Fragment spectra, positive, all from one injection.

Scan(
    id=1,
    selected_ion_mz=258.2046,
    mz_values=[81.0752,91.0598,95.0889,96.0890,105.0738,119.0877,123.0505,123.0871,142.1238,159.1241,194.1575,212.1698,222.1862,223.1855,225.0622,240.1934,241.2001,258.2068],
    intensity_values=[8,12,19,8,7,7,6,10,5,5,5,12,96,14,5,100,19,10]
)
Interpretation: Ion C14H28NO3+, likely [M+H]+ of C14H27NO3; structure open. RT = 3.3 min

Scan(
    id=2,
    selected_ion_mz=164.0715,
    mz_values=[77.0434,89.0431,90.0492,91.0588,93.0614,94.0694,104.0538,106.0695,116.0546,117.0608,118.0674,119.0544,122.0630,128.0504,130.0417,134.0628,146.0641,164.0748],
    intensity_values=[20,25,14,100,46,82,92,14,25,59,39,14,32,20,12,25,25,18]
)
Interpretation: Best ion formula, uncertain: C6H14NO2S+. This spectrum alone may not be enough to confirm it. (p = 0.68). RT = 3.3 min.
Peak assignments: 164.0748 precursor; 146.0641 C6H12NOS+ (H2O lost); 134.0628 C5H12NOS+ (CH2O lost); 122.0630 C4H12NOS+ (C2H2O lost); 106.0695 C4H12NS+ (C2H2O2 lost); 104.0538 C4H10NS+ (C2H4O2 lost); 91.0588 C4H11S+ (C2H3NO2 lost); 89.0431 C4H9S+ (C2H5NO2 lost)

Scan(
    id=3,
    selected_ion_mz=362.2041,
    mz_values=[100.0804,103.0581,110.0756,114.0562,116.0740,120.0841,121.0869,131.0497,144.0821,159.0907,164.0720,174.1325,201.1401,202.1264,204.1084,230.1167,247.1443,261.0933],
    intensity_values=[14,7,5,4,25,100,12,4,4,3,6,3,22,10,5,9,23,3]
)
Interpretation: Best ion formula, uncertain: C19H28N3O4+. This scan alone may not settle the call. Some main peaks are unassigned, so the spectrum may be mixed. RT = 3.3 min

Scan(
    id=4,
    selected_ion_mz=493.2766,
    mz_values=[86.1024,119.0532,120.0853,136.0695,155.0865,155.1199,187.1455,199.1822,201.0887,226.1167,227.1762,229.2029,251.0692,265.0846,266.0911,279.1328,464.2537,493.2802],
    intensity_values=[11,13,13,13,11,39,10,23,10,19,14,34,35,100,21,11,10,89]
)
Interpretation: Ion C28H37N4O4+, likely [M+H]+ of C28H36N4O4; structure open. This scan alone may not settle the call. (p = 0.86). RT = 3.4 min.
Ranked candidates for C28H36N4O4 [M+H]+: O=C1C2c3cc(ccc3OC2c2ccc(O)cc2)C2CC(O)=NCCCN1CCCCNCCCN2 (22%); O=C1CC2NCCCNCCCCN(CCCN1)C(=O)C=Cc1ccc(O)c(c1)Oc1ccc2cc1 (12%); O=C1CC2NCCCNCCCCN(CCCN1)C(=O)C1c3c(cccc32)OC1c1ccc(O)cc1 (12%); something else (54%)
Peak assignments: 493.2802 precursor; 464.2537 C27H34N3O4+ (CH3N lost); 279.1328 C14H19N2O4+; 266.0911 C15H12N3O2+; 229.2029 C11H25N4O+; 227.1762 C12H23N2O2+; 201.0887 C8H13N2O4+; 199.1822 C11H23N2O+; 187.1455 C9H19N2O2+; 155.0865 C12H11+

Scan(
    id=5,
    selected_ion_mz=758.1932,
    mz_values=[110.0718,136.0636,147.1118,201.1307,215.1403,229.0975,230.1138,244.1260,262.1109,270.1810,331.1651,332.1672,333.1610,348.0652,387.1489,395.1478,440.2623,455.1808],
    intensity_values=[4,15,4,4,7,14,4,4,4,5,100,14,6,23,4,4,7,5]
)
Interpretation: Ion C25H42N7O14P2S+, likely [M+H]+ of C25H41N7O14P2S; structure open. (p = 0.74). RT = 3.4 min.
Ranked candidates for C25H41N7O14P2S [M+H]+: CCC(C=O)SCCNC(=O)CCNC(=O)C(O)C(C)(C)COP(=O)(O)OP(=O)(O)OCC1OC(n2cnc3c(N)ncnc32)C(O)C1O (39%); something else (61%)
Peak assignments: 215.1403 C10H19N2O3+; 201.1307 C11H21OS+; 110.0718 C5H8N3+

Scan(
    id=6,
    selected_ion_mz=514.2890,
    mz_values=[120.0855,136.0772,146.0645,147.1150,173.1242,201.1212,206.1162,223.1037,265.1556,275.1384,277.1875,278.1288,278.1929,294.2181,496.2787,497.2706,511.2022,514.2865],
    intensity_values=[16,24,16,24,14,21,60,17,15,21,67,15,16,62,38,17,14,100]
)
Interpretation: No annotation. RT = 3.4 min

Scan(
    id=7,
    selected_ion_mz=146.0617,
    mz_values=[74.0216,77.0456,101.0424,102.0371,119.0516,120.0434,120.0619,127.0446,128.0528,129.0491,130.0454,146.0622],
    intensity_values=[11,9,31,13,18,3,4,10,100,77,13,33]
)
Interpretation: Best ion formula, uncertain: C6H12NOS+. This spectrum alone may not be enough to confirm it. (p = 0.73). RT = 3.4 min.
Peak assignments: 146.0622 precursor; 128.0528 C6H10NS+ (H2O lost); 119.0516 C5H11OS+ (HCN lost); 102.0371 C4H8NS+ (C2H4O lost); 101.0424 C5H9S+ (CH3NO lost)

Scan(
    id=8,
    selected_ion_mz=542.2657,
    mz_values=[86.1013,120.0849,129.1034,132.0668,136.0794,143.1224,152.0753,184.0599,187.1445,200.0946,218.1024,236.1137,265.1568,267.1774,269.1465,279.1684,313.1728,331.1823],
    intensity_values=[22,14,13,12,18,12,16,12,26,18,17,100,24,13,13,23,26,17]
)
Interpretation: Ion C25H40N3O10+, likely [M+H]+ of C25H39N3O10; structure open. This scan alone may not settle the call. (p = 0.81). RT = 3.4 min.
Ranked candidates for C25H39N3O10 [M+H]+: CC(C)CC(NC(=O)C(NCC(=O)C(O)C(O)C(O)CO)C(C)O)C(=O)NC(Cc1ccccc1)C(=O)O (in silico) (15%); something else (85%)
Peak assignments: 331.1823 C22H23N2O+; 265.1568 C14H21N2O3+; 236.1137 C9H18NO6+; 218.1024 C9H16NO5+; 200.0946 C12H12N2O+•; 187.1445 C9H19N2O2+; 184.0599 C8H10NO4+; 132.0668 C5H10NO3+; 129.1034 C6H13N2O+

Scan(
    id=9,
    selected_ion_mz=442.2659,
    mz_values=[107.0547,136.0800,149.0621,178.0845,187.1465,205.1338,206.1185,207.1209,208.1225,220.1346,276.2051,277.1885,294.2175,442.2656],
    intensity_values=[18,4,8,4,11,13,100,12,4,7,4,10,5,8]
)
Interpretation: Ion C25H36N3O4+, likely [M+H]+ of C25H35N3O4; structure open. Likely class: Phenols. (p = 0.83). RT = 3.4 min.
Ranked candidates for C25H35N3O4 [M+H]+: O=C(CCc1ccc(O)cc1)NCCCCNCCCNC(=O)CCc1ccc(O)cc1 (in silico) (9%); NCCCCN(CCCNC(=O)CCc1ccc(O)cc1)C(=O)CCc1ccc(O)cc1 (in silico) (8%); something else (83%)
Peak assignments: 442.2656 precursor; 294.2175 C16H28N3O2+ (C9H8O2 lost); 220.1346 C13H18NO2+; 206.1185 C12H16NO2+; 205.1338 C12H17N2O+

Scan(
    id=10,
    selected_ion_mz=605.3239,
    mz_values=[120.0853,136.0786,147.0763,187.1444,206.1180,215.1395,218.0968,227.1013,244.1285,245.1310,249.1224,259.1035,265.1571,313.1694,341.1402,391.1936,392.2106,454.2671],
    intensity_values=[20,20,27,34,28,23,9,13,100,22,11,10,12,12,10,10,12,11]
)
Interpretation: Ion C29H45N6O8+, likely [M+H]+ of C29H44N6O8; structure open. Likely class: Polypeptides. This scan alone may not settle the call. (p = 0.87). RT = 3.5 min.
Peak assignments: 454.2671 C21H36N5O6+ (C8H9NO2 lost); 392.2106 C24H28N2O3+•; 391.1936 C14H27N6O7+; 313.1694 C22H21N2+; 259.1035 C9H15N4O5+; 244.1285 C10H18N3O4+; 218.0968 C16H12N+; 215.1395 C10H19N2O3+; 206.1180 C12H16NO2+; 187.1444 C9H19N2O2+; 147.0763 C5H11N2O3+

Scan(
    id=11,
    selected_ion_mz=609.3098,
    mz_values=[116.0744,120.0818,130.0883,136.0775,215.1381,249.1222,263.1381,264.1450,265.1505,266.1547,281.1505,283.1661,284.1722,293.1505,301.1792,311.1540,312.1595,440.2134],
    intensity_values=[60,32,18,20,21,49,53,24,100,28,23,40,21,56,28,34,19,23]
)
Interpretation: Best ion formula, uncertain: C29H45N4O10+. (p = 0.52). RT = 3.5 min.
Peak assignments: 312.1595 C19H22NO3+; 311.1540 C22H19N2+; 301.1792 C19H25O3+; 293.1505 C15H21N2O4+; 284.1722 C11H26NO7+; 283.1661 C14H23N2O4+; 281.1505 C14H21N2O4+; 265.1505 C9H21N4O5+; 264.1450 C11H22NO6+; 263.1381 C14H19N2O3+; 249.1222 C13H17N2O3+; 215.1381 C10H19N2O3+; 120.0818 C8H10N+

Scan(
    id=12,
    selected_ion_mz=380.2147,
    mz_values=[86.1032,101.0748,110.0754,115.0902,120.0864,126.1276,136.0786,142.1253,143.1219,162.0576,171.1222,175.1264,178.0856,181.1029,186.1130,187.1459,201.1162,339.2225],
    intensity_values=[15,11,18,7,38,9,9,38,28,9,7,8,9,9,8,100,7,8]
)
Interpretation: The ion is C19H30N3O5+. This scan alone may not settle the call. RT = 3.5 min

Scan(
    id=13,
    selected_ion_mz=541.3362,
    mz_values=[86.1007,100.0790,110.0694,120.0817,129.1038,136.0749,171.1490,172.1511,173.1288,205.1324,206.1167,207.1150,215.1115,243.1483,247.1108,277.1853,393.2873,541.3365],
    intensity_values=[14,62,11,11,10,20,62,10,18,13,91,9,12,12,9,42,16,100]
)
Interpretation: Ion C30H45N4O5+, likely [M+H]+ of C30H44N4O5; structure open. Likely class: Phenols. This scan alone may not settle the call. (p = 0.77). RT = 3.5 min.
Ranked candidates for C30H44N4O5 [M+H]+: CC(=O)NCCCNCCCCN(CCCNC(=O)CCc1ccc(O)cc1)C(=O)CCc1ccc(O)cc1 (in silico) (14%); something else (86%)
Peak assignments: 541.3365 precursor; 393.2873 C21H37N4O3+ (C9H8O2 lost); 277.1853 C11H25N4O4+; 243.1483 C15H19N2O+; 205.1324 C12H17N2O+; 173.1288 C8H17N2O2+; 171.1490 C9H19N2O+; 120.0817 C8H10N+

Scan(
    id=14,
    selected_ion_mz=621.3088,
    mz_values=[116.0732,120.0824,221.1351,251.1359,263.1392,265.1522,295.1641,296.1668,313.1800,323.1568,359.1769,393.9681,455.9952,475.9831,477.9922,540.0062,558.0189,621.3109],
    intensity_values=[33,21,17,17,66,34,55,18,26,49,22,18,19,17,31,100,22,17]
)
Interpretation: Best ion formula, uncertain: C30H45N4O10+. Another ion of the same compound would help confirm this. (p = 0.87). RT = 3.6 min.
Peak assignments: 621.3109 precursor; 359.1769 C11H27N4O9+; 313.1800 C20H25O3+; 295.1641 C15H23N2O4+; 265.1522 C9H21N4O5+; 263.1392 C14H19N2O3+; 251.1359 C8H19N4O5+

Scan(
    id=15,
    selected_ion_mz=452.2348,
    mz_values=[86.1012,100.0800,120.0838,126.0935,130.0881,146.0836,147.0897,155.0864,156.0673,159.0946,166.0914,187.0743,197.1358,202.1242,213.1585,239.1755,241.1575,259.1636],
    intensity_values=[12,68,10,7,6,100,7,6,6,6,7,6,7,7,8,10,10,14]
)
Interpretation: Ion C22H34N3O7+, likely [M+H]+ of C22H33N3O7; structure open. Likely class: Carboxylic acids and derivatives. This scan alone may not settle the call. (p = 0.81). RT = 3.6 min.
Peak assignments: 239.1755 C13H23N2O2+; 213.1585 C11H21N2O2+; 202.1242 C13H16NO+; 155.0864 C12H11+; 146.0836 C9H10N2+•

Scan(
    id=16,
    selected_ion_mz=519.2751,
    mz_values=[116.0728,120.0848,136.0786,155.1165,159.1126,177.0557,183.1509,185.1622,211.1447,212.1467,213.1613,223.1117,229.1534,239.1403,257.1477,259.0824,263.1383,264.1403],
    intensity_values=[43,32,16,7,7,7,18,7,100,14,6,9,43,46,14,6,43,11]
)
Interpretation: Ion C26H39N4O7+, likely [M+H]+ of C26H38N4O7; structure open. Likely class: Carboxylic acids and derivatives. (p = 0.86). RT = 3.6 min.
Peak assignments: 263.1383 C14H19N2O3+; 257.1477 C7H21N4O6+; 239.1403 C12H19N2O3+; 229.1534 C11H21N2O3+; 223.1117 C16H15O+; 213.1613 C11H21N2O2+; 211.1447 C11H19N2O2+; 183.1509 C10H19N2O+; 177.0557 C10H9O3+; 159.1126 C7H15N2O2+

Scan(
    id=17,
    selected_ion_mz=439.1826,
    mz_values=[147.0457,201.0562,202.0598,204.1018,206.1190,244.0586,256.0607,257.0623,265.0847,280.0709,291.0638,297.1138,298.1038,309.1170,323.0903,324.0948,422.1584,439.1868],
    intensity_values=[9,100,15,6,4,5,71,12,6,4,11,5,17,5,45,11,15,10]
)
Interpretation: Ion C24H27N2O6+, likely [M+H]+ of C24H26N2O6; structure open. (p = 0.83). RT = 3.6 min.
Peak assignments: 439.1868 precursor; 422.1584 C24H24NO6+ (NH3 lost); 323.0903 C19H15O5+ (C5H12N2O lost); 297.1138 C18H17O4+ (C6H10N2O2 lost); 265.0847 C17H13O3+ (C7H14N2O3 lost); 256.0607 C14H10NO4+ (C10H17NO2 lost); 206.1190 C12H16NO2+; 204.1018 C12H14NO2+; 201.0562 C12H9O3+

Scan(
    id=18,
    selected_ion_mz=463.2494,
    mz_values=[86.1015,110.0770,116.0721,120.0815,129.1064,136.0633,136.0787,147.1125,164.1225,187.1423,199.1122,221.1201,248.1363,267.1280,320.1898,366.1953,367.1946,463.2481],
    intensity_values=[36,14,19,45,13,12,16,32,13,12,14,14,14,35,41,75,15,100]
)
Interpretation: Small ions: 147.1125 C6H15N2O2+, 120.0815 C8H10N+. Often a marker: 120.0815 (phenylalanine immonium); isomers are possible. RT = 3.6 min

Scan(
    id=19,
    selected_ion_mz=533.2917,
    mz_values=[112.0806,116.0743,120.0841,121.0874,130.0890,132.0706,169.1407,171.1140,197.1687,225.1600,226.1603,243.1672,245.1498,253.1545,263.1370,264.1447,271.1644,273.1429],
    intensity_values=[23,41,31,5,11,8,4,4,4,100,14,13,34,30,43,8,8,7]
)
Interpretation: Ion C27H41N4O7+, likely [M+H]+ of C27H40N4O7; structure open. (p = 0.72). RT = 3.7 min.
Peak assignments: 271.1644 C13H23N2O4+; 264.1447 C11H22NO6+; 253.1545 C13H21N2O3+; 245.1498 C11H21N2O4+; 225.1600 C12H21N2O2+; 171.1140 C8H15N2O2+

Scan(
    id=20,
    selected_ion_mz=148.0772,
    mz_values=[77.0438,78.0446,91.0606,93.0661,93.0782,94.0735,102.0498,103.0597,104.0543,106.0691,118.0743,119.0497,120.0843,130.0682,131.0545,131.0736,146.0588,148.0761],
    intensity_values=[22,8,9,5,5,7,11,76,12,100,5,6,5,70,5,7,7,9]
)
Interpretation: Best ion formula, uncertain: C6H14NOS+. This spectrum alone may not be enough to confirm it. (p = 0.66). RT = 3.7 min.
Peak assignments: 130.0682 C6H12NS+ (H2O lost); 120.0843 C5H14NS+ (CO lost); 106.0691 C4H12NS+ (C2H2O lost); 104.0543 C4H10NS+ (C2H4O lost)

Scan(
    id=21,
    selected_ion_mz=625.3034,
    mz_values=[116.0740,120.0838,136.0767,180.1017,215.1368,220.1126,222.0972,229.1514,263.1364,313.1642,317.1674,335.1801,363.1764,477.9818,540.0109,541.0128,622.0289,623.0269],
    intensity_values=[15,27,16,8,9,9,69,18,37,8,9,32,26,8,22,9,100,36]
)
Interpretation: Best ion formula, uncertain: C29H45N4O11+. This scan alone may not settle the call. Some main peaks are unassigned, so the spectrum may be mixed. RT = 3.7 min

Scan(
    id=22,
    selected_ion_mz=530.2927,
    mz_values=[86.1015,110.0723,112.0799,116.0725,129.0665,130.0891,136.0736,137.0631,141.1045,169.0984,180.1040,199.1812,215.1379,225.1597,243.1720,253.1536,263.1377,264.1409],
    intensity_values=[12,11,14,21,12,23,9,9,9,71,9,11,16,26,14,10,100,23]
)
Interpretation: Ion C27H40N5O6+, likely [M+H]+ of C27H39N5O6; structure open. This scan alone may not settle the call. (p = 0.70). RT = 3.7 min.
Peak assignments: 243.1720 C12H23N2O3+; 225.1597 C12H21N2O2+; 199.1812 C11H23N2O+; 169.0984 C8H13N2O2+; 129.0665 C5H9N2O2+; 110.0723 C5H8N3+

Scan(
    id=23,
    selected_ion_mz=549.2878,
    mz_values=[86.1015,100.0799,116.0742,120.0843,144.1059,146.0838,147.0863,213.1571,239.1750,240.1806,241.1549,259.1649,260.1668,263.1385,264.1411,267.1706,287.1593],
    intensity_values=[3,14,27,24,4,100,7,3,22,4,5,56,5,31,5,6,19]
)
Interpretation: Best ion formula, uncertain: C27H41N4O8+. (p = 0.63). RT = 3.7 min.
Peak assignments: 287.1593 C13H23N2O5+; 267.1706 C14H23N2O3+; 263.1385 C14H19N2O3+; 259.1649 C12H23N2O4+; 241.1549 C12H21N2O3+; 239.1750 C13H23N2O2+; 146.0838 C9H10N2+•

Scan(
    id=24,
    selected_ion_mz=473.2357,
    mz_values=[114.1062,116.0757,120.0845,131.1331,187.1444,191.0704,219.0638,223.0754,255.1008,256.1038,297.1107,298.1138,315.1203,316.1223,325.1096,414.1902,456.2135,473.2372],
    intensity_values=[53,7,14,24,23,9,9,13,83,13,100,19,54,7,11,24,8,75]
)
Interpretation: Best ion formula, uncertain: C24H33N4O6+. This spectrum alone may not be enough to confirm it. (p = 0.69). RT = 3.7 min.
Ranked candidates for C24H32N4O6 [M+H]+: CC(C)C(NC(=O)C1CCCN1C(=O)C(Cc1ccccc1)NC(=O)C1CCC(=O)N1)C(=O)O (in silico) (12%); something else (88%)
Peak assignments: 473.2372 precursor; 456.2135 C24H30N3O6+ (NH3 lost); 414.1902 C23H28NO6+ (CH5N3 lost); 315.1203 C16H17N3O4+•; 223.0754 C15H11O2+; 191.0704 C11H11O3+; 187.1444 C9H19N2O2+

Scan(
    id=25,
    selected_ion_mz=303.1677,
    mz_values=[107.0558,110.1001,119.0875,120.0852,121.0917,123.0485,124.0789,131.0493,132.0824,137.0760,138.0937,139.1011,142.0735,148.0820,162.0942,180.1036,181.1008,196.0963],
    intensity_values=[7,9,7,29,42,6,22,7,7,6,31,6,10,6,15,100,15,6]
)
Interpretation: Best ion formula, uncertain: C17H23N2O3+. This scan alone may not settle the call. Some main peaks are unassigned, so the spectrum may be mixed. RT = 3.8 min

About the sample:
Source: Mus musculus
Mass spectrometer: maXis 4G
Preparation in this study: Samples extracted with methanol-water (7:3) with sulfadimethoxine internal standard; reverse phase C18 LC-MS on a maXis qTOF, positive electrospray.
Time: time point 3
Material: feces
Treatment: glycocholic acid gavage
Extract: methanol-water (7:3)
Project: Bile acids gavage experiment
Keywords: bile acids, mice
MassIVE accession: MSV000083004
